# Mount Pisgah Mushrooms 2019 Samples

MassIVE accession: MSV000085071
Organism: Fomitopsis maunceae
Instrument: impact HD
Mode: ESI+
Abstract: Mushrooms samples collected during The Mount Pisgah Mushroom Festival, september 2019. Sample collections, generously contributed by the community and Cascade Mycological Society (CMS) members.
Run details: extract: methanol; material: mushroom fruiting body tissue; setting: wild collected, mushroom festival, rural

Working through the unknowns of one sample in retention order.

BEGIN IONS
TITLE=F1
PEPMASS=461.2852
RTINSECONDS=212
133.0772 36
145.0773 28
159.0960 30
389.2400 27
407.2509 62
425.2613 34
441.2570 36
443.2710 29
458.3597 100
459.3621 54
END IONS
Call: Mass differences fit 2 H2O to 425.2613, 3 H2O to 407.2509.

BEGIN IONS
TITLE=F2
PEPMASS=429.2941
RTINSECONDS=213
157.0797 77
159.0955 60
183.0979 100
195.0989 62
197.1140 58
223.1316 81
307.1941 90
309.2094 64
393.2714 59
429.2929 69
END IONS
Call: Mass differences fit 2 H2O to 393.2714.

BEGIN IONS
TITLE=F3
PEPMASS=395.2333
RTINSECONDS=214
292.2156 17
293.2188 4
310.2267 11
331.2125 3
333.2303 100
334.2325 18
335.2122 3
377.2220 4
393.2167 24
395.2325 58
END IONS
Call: Tentative composition C24H31N2O3+. This scan alone may not settle the call.
